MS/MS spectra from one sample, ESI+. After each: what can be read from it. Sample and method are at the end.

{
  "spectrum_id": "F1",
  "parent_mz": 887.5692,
  "peak_list": [[627.5327, 100.0, "C41H71O4+"], [628.5384, 37.8], [629.5475, 15.2, "C41H73O4+"], [341.3024, 12.2, "C21H41O3+"], [625.5236, 10.2], [283.0137, 10.1, "C15H8O4P+"], [887.5738, 9.5], [133.0991, 7.6], [342.3032, 7.6], [626.5259, 7.5]]
}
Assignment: Probably PI 38:4, C47H83O13P, as [M+H]+. This scan alone may not settle the call. Elutes at 505 s.

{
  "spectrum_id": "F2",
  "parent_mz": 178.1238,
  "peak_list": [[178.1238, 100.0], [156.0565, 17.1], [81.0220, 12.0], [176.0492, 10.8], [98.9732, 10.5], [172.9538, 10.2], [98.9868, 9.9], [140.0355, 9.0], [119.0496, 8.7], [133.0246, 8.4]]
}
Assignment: Tentative composition C11H16NO+. This scan alone may not settle the call. Elutes at 393 s.

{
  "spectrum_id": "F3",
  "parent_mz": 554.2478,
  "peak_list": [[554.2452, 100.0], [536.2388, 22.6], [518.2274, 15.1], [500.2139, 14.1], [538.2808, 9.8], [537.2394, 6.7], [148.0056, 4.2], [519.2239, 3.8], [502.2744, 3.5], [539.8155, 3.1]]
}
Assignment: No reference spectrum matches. Formula: undetermined. Precursor loses H2O to 536.2388, 2 H2O to 518.2274, 3 H2O to 500.2139. Elutes at 358 s.

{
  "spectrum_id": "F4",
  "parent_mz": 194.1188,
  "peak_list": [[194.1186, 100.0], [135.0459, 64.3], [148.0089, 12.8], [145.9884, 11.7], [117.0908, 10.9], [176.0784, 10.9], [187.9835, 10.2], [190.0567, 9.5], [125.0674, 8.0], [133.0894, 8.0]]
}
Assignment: Ion formula C11H16NO2+; adduct and structure open. This scan alone may not settle the call. Elutes at 568 s.

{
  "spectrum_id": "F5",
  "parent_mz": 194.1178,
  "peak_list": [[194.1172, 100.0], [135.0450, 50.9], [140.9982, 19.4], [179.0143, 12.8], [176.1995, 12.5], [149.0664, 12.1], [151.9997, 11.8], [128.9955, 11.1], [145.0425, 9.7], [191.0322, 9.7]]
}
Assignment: Tentative composition C11H16NO2+. Elutes at 337 s.

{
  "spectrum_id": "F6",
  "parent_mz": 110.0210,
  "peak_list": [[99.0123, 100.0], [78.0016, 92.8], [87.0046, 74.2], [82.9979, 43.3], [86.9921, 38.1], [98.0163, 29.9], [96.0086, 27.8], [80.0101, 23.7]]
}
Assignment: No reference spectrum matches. Formula: undetermined. Precursor loses CH2O to 80.0101. Elutes at 329 s.

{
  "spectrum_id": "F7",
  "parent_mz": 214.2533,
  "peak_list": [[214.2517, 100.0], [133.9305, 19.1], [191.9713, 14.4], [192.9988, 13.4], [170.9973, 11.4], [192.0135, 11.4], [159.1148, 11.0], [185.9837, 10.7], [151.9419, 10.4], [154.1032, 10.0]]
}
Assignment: Tentative composition C14H32N+. Elutes at 464 s.

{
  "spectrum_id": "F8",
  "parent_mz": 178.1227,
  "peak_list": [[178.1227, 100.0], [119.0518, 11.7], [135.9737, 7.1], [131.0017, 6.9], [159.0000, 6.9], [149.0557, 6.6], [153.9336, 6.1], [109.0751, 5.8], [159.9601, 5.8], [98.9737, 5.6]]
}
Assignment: Tentative composition C11H16NO+. This scan alone may not settle the call. Elutes at 467 s.

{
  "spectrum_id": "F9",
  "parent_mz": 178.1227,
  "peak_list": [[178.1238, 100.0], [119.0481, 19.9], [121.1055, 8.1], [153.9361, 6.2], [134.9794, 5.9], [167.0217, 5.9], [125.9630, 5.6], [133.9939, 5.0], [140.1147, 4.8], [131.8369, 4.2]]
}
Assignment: Tentative composition C11H16NO+. Elutes at 468 s.

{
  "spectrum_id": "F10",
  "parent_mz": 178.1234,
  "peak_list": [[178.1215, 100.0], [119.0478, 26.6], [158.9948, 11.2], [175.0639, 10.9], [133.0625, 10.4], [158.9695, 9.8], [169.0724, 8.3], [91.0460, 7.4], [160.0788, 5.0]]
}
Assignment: Ion formula C11H16NO+; adduct and structure open. This scan alone may not settle the call. Elutes at 327 s.

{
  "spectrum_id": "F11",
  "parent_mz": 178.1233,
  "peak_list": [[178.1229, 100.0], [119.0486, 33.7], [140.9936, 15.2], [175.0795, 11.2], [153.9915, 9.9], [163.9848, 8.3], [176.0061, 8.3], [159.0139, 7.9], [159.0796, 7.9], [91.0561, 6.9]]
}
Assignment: Ion formula C11H16NO+; adduct and structure open. This scan alone may not settle the call. Elutes at 361 s.

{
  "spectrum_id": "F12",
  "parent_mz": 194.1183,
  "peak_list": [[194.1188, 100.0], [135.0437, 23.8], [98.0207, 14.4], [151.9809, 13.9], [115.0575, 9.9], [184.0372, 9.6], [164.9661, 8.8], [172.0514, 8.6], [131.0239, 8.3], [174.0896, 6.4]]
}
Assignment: Tentative composition C11H16NO2+. This scan alone may not settle the call. Elutes at 300 s.

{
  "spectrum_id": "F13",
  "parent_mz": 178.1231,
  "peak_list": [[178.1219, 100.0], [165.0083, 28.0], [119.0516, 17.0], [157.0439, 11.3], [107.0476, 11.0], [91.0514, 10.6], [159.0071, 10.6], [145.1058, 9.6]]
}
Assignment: Tentative composition C11H16NO+. Elutes at 328 s.

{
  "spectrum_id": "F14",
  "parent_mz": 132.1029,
  "peak_list": [[86.0970, 100.0, "C5H12N+ (loss of CH2O2)"], [132.1029, 75.2, "C6H14NO2+ precursor"], [111.0214, 22.4], [112.0182, 15.0], [121.9692, 8.3], [113.9632, 7.9], [90.9087, 7.4], [121.0245, 7.1], [91.9036, 5.2]]
}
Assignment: C6H14NO2+; most likely C6H13NO2 as [M+H]+. No structure assigned. This scan alone may not settle the call. Elutes at 530 s.
Chance of each structure for C6H13NO2 [M+H]+: Leucine, CC(C)CC(N)C(=O)O, p=45% | Isoleucine, CCC(C)C(N)C(=O)O, p=6% | none of these, p=49%

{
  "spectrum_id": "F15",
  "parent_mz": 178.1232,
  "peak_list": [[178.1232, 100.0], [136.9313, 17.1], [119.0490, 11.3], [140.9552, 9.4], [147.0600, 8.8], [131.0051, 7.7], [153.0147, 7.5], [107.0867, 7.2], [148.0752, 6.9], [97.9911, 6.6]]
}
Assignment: Tentative composition C11H16NO+. This scan alone may not settle the call. Elutes at 383 s.

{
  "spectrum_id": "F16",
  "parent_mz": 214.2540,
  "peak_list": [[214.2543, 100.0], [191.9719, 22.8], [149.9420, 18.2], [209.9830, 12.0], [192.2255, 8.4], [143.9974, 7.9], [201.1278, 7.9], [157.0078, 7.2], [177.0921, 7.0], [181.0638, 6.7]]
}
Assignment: Tentative composition C14H32N+. This scan alone may not settle the call. Elutes at 462 s.

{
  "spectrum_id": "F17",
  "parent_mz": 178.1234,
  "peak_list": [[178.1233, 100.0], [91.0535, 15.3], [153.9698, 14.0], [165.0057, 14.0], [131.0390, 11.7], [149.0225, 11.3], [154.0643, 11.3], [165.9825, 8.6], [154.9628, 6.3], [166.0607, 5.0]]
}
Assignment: Tentative composition C11H16NO+. This scan alone may not settle the call. Elutes at 396 s.

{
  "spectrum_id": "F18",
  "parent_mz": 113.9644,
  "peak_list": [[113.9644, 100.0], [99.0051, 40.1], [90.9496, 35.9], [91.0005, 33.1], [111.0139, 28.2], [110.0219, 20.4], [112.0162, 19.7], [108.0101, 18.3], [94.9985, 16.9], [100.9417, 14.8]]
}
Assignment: Reads as iron adduct ion (FeC2H4NO+). This scan alone may not settle the call. Elutes at 493 s.

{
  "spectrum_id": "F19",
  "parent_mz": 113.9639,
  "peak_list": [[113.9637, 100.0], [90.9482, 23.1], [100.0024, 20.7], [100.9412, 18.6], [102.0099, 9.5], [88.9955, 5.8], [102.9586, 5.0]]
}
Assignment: Reads as iron adduct ion (FeC2H4NO+). This scan alone may not settle the call. Elutes at 540 s.

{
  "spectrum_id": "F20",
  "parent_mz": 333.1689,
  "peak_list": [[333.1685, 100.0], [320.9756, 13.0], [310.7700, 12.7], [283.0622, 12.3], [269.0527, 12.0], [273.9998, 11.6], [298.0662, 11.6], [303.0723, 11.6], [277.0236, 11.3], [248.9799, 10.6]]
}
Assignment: Tentative composition C17H26NaO5+. This ion alone may not settle the call. Much of the strong signal is not assigned to this ion. Elutes at 425 s.

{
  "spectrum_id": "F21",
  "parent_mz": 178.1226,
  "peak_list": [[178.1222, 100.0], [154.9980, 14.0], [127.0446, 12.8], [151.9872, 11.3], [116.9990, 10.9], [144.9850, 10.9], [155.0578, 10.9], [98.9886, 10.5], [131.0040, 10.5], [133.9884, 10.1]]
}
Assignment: Ion formula C11H16NO+; adduct and structure open. This scan alone may not settle the call. Elutes at 365 s.

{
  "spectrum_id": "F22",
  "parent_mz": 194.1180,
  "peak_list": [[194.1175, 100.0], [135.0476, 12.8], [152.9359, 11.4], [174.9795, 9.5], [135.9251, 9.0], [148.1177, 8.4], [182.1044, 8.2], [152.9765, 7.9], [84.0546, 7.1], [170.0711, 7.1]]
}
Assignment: Ion formula C11H16NO2+; adduct and structure open. This scan alone may not settle the call. Elutes at 570 s.

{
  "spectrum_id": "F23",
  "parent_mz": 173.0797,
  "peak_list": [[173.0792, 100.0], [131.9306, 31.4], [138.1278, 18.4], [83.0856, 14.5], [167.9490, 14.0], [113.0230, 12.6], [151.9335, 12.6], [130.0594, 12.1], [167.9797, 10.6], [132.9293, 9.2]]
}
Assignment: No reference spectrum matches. Formula: undetermined. Elutes at 551 s.

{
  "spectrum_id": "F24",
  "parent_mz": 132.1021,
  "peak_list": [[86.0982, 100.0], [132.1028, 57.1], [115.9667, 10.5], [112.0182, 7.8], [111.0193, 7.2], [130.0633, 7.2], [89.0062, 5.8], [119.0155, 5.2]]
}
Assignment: Tentative composition C6H14NO2+. This scan alone may not settle the call. Elutes at 533 s.

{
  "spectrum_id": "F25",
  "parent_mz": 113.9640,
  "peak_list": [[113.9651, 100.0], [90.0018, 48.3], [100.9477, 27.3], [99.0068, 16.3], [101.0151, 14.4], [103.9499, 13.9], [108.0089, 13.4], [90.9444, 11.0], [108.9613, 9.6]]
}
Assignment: Reads as iron adduct ion (FeC2H4NO+). Elutes at 487 s.

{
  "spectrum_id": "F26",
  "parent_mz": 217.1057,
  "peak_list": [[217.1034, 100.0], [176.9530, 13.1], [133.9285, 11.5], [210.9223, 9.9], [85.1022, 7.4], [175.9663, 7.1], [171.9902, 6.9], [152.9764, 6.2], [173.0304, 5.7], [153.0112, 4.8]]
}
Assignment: Reads as inorganic or metal-containing ion. This scan alone may not settle the call. Elutes at 538 s.

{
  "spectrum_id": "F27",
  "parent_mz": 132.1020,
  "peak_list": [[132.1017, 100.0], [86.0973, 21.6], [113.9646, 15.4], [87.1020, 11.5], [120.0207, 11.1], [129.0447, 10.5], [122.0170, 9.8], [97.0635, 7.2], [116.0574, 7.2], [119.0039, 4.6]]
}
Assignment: C6H14NO2+; most likely C6H13NO2 as [M+H]+. No structure assigned. Elutes at 330 s.

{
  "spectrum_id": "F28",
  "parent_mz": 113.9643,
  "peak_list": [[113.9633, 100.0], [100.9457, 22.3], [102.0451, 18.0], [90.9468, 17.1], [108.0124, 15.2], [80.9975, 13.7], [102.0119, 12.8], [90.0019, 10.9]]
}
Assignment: Reads as iron adduct ion (FeC2H4NO+). This scan alone may not settle the call. Elutes at 477 s.

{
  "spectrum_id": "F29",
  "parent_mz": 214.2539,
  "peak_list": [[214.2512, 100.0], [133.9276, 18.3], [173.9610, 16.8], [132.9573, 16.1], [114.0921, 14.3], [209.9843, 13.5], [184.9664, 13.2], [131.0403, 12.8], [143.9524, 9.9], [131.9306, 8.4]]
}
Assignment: Tentative composition C14H32N+. This scan alone may not settle the call. Much of the strong signal is not assigned to this ion. Elutes at 466 s.

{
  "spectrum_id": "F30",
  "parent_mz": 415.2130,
  "peak_list": [[119.0865, 100.0, "C9H11+"], [135.0785, 19.4], [415.2143, 10.0, "C24H31O6+ precursor"], [118.9524, 5.3], [120.0905, 4.9], [87.0353, 4.6], [181.1037, 4.4], [89.1076, 4.1], [136.0905, 4.1], [163.9669, 4.1]]
}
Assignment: C24H31O6+; most likely C24H30O6 as [M+H]+. No structure assigned. Elutes at 453 s.

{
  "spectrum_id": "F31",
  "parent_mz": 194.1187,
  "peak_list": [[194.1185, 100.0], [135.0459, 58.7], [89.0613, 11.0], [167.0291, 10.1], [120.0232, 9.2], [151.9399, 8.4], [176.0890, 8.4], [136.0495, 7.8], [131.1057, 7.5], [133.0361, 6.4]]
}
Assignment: Ion formula C11H16NO2+; adduct and structure open. This scan alone may not settle the call. Elutes at 537 s.

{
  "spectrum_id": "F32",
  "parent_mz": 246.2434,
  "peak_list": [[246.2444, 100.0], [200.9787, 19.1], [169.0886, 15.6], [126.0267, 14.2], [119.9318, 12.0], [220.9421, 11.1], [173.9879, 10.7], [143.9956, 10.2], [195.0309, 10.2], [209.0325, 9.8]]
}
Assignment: Tentative composition C14H32NO2+. This scan alone may not settle the call. Elutes at 359 s.

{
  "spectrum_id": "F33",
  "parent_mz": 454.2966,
  "peak_list": [[313.2726, 100.0, "C19H37O3+ (loss of C2H8NO4P)"], [454.2929, 55.9, "C21H45NO7P+ precursor"], [436.2851, 24.6], [341.3096, 15.0], [314.2772, 14.1], [282.2744, 10.5], [393.2416, 10.2, "C19H38O6P+ (loss of C2H7NO)"], [213.9920, 9.6], [414.7693, 9.6], [151.1489, 9.0, "C11H19+"]]
}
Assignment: Tentative composition C21H45NO7P+. This scan alone may not settle the call. Elutes at 504 s.

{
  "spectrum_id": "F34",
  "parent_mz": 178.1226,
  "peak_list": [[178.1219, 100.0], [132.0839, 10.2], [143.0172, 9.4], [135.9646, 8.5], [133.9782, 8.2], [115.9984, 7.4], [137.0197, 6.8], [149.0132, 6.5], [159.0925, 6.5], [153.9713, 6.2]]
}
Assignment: Tentative composition C11H16NO+. This scan alone may not settle the call. Elutes at 389 s.

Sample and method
Instrument: maXis
Study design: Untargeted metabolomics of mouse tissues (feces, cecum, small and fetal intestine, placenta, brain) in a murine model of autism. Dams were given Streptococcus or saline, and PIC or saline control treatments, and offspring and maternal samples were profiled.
Run type: pooled QC
Data set: CalTech murine model autism study
